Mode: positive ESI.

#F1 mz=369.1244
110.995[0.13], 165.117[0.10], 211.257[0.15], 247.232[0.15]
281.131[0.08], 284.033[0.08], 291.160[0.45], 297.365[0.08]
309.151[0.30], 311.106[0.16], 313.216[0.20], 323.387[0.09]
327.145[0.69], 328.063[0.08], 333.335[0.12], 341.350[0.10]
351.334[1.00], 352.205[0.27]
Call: Tentative composition C21H22O4P+. This scan alone may not settle the call. It comes off at 16.6 min.

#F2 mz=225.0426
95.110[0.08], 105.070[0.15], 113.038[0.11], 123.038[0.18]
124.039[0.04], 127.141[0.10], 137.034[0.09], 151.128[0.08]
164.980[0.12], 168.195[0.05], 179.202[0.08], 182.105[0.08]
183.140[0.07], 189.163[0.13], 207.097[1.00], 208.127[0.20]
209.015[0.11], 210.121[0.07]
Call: Small ions: 113.038 C9H5+, 105.070 C8H9+. It comes off at 16.7 min.

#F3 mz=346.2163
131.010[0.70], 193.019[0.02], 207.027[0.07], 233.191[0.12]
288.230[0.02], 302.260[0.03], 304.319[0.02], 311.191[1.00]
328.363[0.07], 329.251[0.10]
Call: Tentative composition C24H28NO+. This scan alone may not settle the call. Some main peaks are unassigned, so the spectrum may be mixed. It comes off at 16.8 min.

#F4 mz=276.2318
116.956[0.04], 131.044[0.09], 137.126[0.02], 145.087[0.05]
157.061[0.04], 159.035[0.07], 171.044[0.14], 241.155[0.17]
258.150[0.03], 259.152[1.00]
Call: Ion formula C18H30NO+; adduct and structure open. This scan alone may not settle the call. Some main peaks are unassigned, so the spectrum may be mixed. It comes off at 17.0 min.

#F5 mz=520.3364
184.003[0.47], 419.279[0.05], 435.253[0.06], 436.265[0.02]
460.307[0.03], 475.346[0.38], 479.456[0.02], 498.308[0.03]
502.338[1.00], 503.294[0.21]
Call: Ion formula C26H51NO7P+; adduct and structure open. This scan alone may not settle the call. Some main peaks are unassigned, so the spectrum may be mixed. It comes off at 17.0 min.

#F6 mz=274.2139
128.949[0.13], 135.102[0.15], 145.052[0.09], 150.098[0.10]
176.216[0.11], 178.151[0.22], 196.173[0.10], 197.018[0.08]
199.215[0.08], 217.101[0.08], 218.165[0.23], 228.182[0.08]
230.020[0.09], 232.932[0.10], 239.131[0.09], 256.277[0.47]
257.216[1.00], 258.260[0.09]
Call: Ion formula C16H29NNaO+; adduct and structure open. This ion alone may not settle the call. It comes off at 17.0 min.

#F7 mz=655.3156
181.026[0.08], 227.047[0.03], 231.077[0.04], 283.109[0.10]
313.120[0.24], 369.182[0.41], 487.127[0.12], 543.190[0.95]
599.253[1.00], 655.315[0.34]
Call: Ranked ion formulas (unconfirmed): C40H44N2NaO5+ 0.21. Precursor loses C4H8 to 599.253. It comes off at 17.2 min.

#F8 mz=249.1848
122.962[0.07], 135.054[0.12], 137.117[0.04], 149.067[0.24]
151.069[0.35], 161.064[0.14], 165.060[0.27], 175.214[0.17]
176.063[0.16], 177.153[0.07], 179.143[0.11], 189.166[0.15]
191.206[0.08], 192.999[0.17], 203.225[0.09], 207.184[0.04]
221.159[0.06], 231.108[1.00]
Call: Ion formula C16H25O2+; adduct and structure open. This scan alone may not settle the call. Some main peaks are unassigned, so the spectrum may be mixed. It comes off at 17.3 min.

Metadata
Source: Homo sapiens
Mass spectrometer: LTQ Orbitrap Velos
Method: lipidomics, positive mode
Treatment: MERS-CoV delta4b mutant infection
Time: 12 hours
Material: Calu-3 2B4 cells
Project: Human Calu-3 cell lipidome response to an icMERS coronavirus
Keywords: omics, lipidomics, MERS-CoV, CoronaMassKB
